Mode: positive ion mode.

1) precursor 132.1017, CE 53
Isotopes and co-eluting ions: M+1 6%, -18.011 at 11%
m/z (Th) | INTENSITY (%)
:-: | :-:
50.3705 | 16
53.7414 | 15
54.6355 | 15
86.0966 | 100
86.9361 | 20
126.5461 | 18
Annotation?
C6H14NO2+; most likely C6H13NO2 as [M+H]+. No structure assigned. This scan alone may not settle the call. Elutes at 32.8 min.
Ranked candidates for C6H13NO2 [M+H]+: 0.25 Isoleucine, CCC(C)C(N)C(=O)O | 0.04 Leucine, CC(C)CC(N)C(=O)O | 0.71 other
Peak formulas, by exact mass: 86.0966: C5H12N+ (loss of CH2O2)

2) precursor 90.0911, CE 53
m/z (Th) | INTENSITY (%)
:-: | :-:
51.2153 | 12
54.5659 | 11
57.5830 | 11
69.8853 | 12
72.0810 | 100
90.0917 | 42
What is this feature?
C4H12NO+; most likely C4H11NO as [M+H]+. No structure assigned. This scan alone may not settle the call. The spectrum may be mixed. Elutes at 32.9 min.
Ranked candidates for C4H11NO [M+H]+: 0.37 Dimethylethanolamine, CN(C)CCO | 0.11 2-(ethylamino)ethanol, CCNCCO | 0.04 propan-2-yloxymethanamine, CC(C)OCN | 0.48 other
Peak formulas, by exact mass: 90.0917: C4H12NO+ precursor | 72.0810: C4H10N+ (loss of H2O)

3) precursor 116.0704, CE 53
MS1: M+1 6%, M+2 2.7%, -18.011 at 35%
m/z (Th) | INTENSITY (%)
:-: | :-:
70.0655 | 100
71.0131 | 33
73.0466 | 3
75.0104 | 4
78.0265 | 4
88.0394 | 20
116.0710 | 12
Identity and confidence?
Tentatively Proline, O=C(O)C1CCCN1 (C5H9NO2, [M+H]+). Elutes at 32.9 min.
Ranked candidates for C5H9NO2 [M+H]+: 0.59 Proline, O=C(O)C1CCCN1 | 0.41 other
Peak formulas, by exact mass: 116.0710: C5H10NO2+ precursor | 88.0394: C3H6NO2+ (loss of C2H4) | 71.0131: C3H3O2+ (loss of C2H7N) | 70.0655: C4H8N+ (loss of CH2O2)

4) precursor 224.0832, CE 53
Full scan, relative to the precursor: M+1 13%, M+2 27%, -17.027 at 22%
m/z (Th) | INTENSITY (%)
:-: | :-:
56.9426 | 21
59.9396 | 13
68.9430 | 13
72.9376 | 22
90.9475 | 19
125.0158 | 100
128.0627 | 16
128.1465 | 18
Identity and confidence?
Best ion formula, uncertain: C12H15ClNO+. Elutes at 32.8 min.
Peak formulas, by exact mass: 128.0627: C10H8+• | 125.0158: C7H6Cl+ (loss of C5H9NO)

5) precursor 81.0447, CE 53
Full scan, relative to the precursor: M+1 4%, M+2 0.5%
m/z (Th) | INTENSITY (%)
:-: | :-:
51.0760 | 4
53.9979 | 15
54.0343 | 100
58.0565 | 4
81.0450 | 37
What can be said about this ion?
C4H5N2+; most likely C4H4N2 as [M+H]+. No structure assigned. Elutes at 32.9 min.
Ranked candidates for C4H4N2 [M+H]+: 0.08 Pyridazine, c1ccnnc1 | 0.08 Pyrimidine, c1cncnc1 | 0.05 Pyrazine, c1cnccn1 | 0.79 other
Peak formulas, by exact mass: 81.0450: C4H5N2+ precursor | 54.0343: C3H4N+ (loss of HCN)

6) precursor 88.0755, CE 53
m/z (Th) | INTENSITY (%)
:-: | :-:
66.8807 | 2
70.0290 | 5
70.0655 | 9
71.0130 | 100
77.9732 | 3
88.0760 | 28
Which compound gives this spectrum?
Best ion formula, uncertain: C4H10NO+. Much of the strong signal is not assigned to this ion. The spectrum may be mixed. Elutes at 32.8 min.

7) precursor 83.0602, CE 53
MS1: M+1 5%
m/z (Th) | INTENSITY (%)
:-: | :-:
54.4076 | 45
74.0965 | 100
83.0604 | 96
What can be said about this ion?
The ion is C4H7N2+. This scan alone may not settle the call. Much of the strong signal is not assigned to this ion. Elutes at 32.8 min.

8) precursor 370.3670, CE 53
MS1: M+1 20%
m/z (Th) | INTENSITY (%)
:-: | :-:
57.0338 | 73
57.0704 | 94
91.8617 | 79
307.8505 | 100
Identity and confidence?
Best ion formula, uncertain: C23H48NO2+. Much of the strong signal is not assigned to this ion. Elutes at 32.8 min.

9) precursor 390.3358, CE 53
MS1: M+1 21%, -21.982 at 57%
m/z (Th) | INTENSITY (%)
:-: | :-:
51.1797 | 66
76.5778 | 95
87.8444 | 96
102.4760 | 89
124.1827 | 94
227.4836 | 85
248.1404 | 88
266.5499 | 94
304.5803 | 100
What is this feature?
Best ion formula, uncertain: C25H44NO2+. This scan alone may not settle the call. Much of the strong signal is not assigned to this ion. Elutes at 32.8 min.

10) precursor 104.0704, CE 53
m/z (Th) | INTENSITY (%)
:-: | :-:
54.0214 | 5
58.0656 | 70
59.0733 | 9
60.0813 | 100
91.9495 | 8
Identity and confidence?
C4H10NO2+; most likely C4H9NO2 as [M+H]+. No structure assigned. The spectrum may be mixed. Elutes at 32.8 min.
Peak formulas, by exact mass: 60.0813: C3H10N+ (loss of CO2) | 58.0656: C3H8N+ (loss of CH2O2)

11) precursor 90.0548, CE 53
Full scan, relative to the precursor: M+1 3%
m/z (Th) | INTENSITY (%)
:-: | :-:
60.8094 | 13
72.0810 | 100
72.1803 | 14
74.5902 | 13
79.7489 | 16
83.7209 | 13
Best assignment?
The ion is C3H8NO2+. This scan alone may not settle the call. Much of the strong signal is not assigned to this ion. Elutes at 32.9 min.

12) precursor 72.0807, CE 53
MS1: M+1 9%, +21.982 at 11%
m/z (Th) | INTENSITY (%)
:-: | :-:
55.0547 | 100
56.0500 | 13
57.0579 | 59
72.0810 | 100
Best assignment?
C4H10N+; most likely C4H9N as [M+H]+. No structure assigned. Elutes at 32.8 min.
Peak formulas, by exact mass: 72.0810: C4H10N+ precursor | 56.0500: C3H6N+ (loss of CH4) | 55.0547: C4H7+ (loss of NH3)

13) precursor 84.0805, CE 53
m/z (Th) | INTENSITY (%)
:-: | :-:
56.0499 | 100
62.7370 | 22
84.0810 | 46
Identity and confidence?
The ion is C5H10N+. This scan alone may not settle the call. The spectrum may be mixed. Elutes at 32.9 min.
Peak formulas, by exact mass: 84.0810: C5H10N+ precursor | 56.0499: C3H6N+ (loss of C2H4)

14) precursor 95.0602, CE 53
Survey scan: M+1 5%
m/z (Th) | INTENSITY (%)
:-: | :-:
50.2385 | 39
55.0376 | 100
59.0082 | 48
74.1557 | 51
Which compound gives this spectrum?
The ion is C5H7N2+. This scan alone may not settle the call. Much of the strong signal is not assigned to this ion. Elutes at 32.9 min.

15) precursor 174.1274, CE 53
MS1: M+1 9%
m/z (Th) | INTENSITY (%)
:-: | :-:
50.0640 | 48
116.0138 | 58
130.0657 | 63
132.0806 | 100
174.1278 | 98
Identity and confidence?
C12H16N+; most likely C12H15N as [M+H]+. No structure assigned. Elutes at 32.8 min.
Ranked candidates: 0.06 5-methyl-3-propan-2-yl-3H-indole, Cc1ccc2c(c1)C(C(C)C)C=N2 as [M+H]+ | 0.04 Pentedrone, CCCC(NC)C(=O)c1ccccc1 as [M+H-H2O]+ | 0.04 7-propan-2-yl-7,8-dihydroisoquinoline, CC(C)C1C=Cc2ccncc2C1 as [M+H]+ | 0.86 other
Peak formulas, by exact mass: 174.1278: C12H16N+ precursor | 132.0806: C9H10N+ (loss of C3H6) | 130.0657: C9H8N+ (loss of C3H8)

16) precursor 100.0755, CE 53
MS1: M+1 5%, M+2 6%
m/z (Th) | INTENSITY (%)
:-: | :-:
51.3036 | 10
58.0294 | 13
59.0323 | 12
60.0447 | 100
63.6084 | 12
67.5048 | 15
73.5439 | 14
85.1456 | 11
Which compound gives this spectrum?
The ion is C5H10NO+. Elutes at 32.9 min.
Peak formulas, by exact mass: 60.0447: C2H6NO+ (loss of C3H4) | 58.0294: C2H4NO+ (loss of C3H6)

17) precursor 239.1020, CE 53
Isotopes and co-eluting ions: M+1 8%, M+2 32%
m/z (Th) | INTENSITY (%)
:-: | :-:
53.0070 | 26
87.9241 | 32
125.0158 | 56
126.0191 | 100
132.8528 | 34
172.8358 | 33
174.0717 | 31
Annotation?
The ion is C13H17ClNO+. The selected precursor is its M+1 isotope peak. Elutes at 32.8 min.

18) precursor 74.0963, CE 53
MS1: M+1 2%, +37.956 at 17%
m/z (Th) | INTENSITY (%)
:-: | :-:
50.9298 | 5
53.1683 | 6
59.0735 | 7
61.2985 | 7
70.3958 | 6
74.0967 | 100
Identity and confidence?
The ion is C4H12N+. This scan alone may not settle the call. Elutes at 32.9 min.

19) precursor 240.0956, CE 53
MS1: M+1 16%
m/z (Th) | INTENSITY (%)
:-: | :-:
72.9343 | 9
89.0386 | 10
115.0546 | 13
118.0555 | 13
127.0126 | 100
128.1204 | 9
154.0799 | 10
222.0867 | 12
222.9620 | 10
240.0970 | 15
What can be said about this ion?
The ion is C13H17ClNO+. The selected precursor is its M+2 isotope peak. Elutes at 32.9 min.

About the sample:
Sample origin: Rattus norvegicus
Instrument: Thermo Q Exactive Orbitrap
This injection: treatment: vehicle (saline); time: 3 weeks treatment; material: serum; health: chronic social isolation (depression model); group: Chronic social isolation; chromatography: HILIC; SeQuant ZIC-HILIC (150 x 2.1mm,5um)
Title: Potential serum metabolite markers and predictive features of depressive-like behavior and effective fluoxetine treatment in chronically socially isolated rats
